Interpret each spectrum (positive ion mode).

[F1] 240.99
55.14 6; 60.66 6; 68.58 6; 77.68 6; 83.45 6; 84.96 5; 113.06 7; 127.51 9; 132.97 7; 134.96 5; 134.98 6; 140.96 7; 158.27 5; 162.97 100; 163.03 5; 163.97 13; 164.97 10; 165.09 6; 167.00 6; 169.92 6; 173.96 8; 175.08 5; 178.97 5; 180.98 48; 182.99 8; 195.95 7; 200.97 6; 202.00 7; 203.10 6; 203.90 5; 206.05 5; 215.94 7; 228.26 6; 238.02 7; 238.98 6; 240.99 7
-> Reads as inorganic or metal-containing ion. A better scan would help confirm this. Estimated probability 0.62. Eluted at 1.1 min.

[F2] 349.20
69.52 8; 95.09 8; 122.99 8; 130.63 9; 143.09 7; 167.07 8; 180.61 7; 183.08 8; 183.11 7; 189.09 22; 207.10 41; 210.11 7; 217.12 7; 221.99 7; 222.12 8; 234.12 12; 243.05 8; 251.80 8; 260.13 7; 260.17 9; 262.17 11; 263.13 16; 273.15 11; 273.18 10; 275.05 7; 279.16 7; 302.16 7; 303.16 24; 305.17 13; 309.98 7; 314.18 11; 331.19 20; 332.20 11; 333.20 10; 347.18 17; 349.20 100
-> Best ion formula, uncertain: C18H30NaO5+. A better scan would help confirm this. Eluted at 3.4 min.

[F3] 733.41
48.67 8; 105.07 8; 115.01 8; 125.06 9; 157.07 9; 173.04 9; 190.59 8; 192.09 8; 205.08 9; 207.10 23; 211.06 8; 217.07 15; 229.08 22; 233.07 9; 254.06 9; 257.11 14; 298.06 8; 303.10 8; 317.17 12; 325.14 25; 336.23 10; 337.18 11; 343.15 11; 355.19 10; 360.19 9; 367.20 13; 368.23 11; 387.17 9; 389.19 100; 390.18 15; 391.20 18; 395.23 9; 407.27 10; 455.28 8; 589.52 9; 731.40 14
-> Best ion formula, uncertain: C40H63KNaO8+. Another ion of the same compound would help confirm this. Eluted at 3.4 min.

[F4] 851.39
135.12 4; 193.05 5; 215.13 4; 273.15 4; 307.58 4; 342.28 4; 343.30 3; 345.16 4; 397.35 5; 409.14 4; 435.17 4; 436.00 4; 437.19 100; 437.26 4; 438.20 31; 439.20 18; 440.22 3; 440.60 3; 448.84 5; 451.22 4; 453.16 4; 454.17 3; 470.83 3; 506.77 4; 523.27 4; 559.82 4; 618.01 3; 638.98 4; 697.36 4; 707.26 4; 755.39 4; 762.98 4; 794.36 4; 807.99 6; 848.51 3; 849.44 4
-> Best ion formula, uncertain: C48H60NaO12+. A better scan would help confirm this. Estimated probability 0.61. Eluted at 3.8 min.
Candidates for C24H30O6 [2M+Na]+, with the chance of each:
Eplerenone, COC(=O)C1CC2=CC(=O)CCC2(C)C23OC2CC2(C)C(CCC24CCC(=O)O4)C13 0.29
something else 0.71

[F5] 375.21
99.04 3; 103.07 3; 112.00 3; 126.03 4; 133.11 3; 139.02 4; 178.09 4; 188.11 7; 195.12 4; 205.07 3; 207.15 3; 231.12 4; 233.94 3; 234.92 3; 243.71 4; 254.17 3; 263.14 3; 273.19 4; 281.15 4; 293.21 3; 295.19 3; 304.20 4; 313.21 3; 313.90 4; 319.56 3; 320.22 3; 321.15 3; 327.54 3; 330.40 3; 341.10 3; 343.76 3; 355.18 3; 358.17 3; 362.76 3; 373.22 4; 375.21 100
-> Best ion formula, uncertain: C20H32NaO5+. A better scan would help confirm this. Eluted at 4.0 min.

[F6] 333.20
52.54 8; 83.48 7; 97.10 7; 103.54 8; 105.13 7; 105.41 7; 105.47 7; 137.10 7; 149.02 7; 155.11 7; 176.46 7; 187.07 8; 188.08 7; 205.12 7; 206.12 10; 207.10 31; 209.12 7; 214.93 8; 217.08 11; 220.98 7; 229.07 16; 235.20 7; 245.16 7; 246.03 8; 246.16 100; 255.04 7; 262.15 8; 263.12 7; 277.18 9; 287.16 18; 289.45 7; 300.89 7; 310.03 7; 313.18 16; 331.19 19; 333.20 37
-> Best ion formula, uncertain: C18H30NaO4+. Another ion of the same compound would help confirm this. Estimated probability 0.76. Eluted at 4.8 min.

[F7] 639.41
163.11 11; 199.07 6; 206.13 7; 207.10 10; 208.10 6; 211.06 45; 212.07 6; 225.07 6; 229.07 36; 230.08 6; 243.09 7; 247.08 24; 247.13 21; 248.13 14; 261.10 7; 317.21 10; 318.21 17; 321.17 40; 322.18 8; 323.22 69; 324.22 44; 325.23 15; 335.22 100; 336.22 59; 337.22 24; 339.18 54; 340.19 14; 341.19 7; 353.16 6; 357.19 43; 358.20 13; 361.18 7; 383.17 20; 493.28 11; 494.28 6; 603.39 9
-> Best ion formula, uncertain: C33H60NaO10+. This spectrum alone may not be enough to confirm it. Estimated probability 0.56. Eluted at 5.6 min.
Candidates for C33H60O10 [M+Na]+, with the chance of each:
CCCCCCC(C)(C)c1ccc(OCCOCCOCCOCCOCCOCCOCCOCCOCCO)cc1 0.06
Nonoxynol-9, CCCCCCCCCc1ccc(OCCOCCOCCOCCOCCOCCOCCOCCOCCO)cc1 0.05
something else 0.89

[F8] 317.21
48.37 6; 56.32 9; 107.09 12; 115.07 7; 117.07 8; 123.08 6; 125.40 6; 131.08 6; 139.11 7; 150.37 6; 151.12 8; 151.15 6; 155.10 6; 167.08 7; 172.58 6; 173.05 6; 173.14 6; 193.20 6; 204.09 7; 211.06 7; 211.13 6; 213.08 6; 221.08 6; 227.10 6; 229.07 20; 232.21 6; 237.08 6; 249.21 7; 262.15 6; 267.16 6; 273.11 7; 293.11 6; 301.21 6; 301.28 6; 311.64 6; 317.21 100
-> Best ion formula, uncertain: C18H30NaO3+. Another ion of the same compound would help confirm this. Eluted at 5.6 min.

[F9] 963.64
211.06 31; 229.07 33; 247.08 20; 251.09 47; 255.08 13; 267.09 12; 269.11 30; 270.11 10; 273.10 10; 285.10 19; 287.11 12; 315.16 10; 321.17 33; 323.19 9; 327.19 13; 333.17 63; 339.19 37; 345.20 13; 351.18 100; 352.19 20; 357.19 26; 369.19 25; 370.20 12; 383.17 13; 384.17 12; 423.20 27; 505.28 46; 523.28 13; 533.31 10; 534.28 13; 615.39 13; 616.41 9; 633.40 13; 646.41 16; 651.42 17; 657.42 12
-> [2M+Na]+ of C26H46O7; best candidate, uncertain: CC(C)(C)CC(C)(C)c1ccc(OCCOCCOCCOCCOCCOCCO)cc1. Likely class: Benzene and substituted derivatives. Another ion of the same compound would help confirm this. Estimated probability 0.51. Eluted at 5.7 min.

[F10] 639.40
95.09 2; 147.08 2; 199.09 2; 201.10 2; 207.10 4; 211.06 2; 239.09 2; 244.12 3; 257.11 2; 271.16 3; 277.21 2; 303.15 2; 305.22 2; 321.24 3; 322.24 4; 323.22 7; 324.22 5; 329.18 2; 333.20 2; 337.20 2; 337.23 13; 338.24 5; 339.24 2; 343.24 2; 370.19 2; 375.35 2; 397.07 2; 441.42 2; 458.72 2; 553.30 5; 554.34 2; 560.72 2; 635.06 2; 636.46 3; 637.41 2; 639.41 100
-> [M+Na]+ of C33H60O10; a weak lead is Nonoxynol-9, CCCCCCCCCc1ccc(OCCOCCOCCOCCOCCOCCOCCOCCOCCO)cc1 or something close to it. Another ion of the same compound would help confirm this. Estimated probability 0.65. Eluted at 6.1 min.

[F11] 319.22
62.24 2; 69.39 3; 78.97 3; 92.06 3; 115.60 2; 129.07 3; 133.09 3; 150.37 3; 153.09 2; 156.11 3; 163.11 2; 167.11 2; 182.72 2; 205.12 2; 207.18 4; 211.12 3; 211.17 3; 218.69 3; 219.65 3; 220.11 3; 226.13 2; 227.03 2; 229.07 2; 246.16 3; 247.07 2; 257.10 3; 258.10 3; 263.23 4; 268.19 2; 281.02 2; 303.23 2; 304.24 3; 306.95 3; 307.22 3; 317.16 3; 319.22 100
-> Best ion formula, uncertain: C18H32NaO3+. Another ion of the same compound would help confirm this. Eluted at 6.3 min.

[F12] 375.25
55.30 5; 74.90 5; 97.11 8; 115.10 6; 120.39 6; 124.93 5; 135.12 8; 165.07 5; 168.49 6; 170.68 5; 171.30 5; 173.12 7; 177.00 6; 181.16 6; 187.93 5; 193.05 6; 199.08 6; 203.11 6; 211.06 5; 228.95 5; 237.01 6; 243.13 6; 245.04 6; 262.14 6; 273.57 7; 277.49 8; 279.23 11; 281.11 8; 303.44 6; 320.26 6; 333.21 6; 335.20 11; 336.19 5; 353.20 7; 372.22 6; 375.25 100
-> Best ion formula, uncertain: C21H36NaO4+. Another ion of the same compound would help confirm this. Eluted at 6.4 min.

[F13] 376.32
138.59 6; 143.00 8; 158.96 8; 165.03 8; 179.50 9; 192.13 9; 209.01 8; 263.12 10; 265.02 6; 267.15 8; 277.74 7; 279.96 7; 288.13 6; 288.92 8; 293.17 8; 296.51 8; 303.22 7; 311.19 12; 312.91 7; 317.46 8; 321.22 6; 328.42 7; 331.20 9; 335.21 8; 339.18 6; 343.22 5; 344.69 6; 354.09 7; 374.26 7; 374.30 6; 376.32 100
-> Best ion formula, uncertain: C22H43NNaO2+. Another ion of the same compound would help confirm this. Eluted at 8.1 min.

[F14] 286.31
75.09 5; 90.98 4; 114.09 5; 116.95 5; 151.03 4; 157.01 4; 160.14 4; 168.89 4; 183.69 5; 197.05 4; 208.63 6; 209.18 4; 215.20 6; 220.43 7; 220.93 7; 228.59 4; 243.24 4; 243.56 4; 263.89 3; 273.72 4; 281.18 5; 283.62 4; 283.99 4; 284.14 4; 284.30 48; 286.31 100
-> Best ion formula, uncertain: C18H40NO+. A better scan would help confirm this. Eluted at 8.4 min.

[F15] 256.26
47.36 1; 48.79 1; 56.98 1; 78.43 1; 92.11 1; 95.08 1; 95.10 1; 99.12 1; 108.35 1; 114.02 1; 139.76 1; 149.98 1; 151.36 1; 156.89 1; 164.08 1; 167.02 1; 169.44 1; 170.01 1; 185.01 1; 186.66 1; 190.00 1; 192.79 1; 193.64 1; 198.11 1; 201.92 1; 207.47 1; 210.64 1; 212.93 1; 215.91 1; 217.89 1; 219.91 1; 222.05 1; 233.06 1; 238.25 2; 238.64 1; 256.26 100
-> Best ion formula, uncertain: C16H34NO+. A better scan would help confirm this. Eluted at 9.1 min.

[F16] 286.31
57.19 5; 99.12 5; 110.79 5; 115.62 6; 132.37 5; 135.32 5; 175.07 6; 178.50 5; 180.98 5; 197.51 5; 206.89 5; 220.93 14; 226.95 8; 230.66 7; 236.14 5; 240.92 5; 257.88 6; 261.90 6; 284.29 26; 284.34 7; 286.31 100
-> Best ion formula, uncertain: C18H40NO+. A better scan would help confirm this. Eluted at 9.3 min.

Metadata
Species: Cyanobacteria
Acquired on: maXis
Preparation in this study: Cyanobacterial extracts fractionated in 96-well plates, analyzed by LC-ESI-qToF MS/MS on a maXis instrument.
Sample metadata: method: LC-ESI-qToF MS/MS, maXis
Data set: Cyanobacteria
